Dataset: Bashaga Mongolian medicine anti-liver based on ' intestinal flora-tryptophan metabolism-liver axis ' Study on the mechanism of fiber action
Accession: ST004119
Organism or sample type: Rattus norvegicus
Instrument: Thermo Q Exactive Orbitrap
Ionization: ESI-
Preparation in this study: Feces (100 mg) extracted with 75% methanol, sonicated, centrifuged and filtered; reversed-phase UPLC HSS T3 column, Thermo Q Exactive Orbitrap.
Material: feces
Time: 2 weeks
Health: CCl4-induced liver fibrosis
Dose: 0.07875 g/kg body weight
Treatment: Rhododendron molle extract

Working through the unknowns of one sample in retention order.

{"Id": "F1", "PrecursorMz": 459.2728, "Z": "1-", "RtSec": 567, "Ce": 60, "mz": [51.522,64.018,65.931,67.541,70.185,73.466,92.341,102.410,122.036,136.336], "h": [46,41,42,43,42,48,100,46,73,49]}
Ion formula probably C25H40NaO6-. This ion alone may not settle the call. Much of the strong signal is not assigned to this ion.

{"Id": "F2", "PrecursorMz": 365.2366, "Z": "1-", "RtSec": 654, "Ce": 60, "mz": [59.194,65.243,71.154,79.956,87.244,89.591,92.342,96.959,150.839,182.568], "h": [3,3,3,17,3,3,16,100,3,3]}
Ion formula probably C18H37O5S-.

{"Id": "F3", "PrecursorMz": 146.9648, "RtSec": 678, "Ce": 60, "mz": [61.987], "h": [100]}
Likely inorganic or metal-containing ion. Confidence 0.65.

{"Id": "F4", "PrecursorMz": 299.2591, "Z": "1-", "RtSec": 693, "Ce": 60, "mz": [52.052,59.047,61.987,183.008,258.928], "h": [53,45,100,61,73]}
Ion formula probably C18H35O3-. Much of the strong signal is not assigned to this ion.

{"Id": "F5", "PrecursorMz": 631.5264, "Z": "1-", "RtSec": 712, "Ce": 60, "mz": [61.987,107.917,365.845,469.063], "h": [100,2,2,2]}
Likely inorganic or metal-containing ion. Confidence 0.65.

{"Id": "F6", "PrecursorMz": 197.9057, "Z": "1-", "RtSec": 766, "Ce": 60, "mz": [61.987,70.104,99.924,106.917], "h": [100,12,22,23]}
Likely inorganic or metal-containing ion. Confidence 0.65.
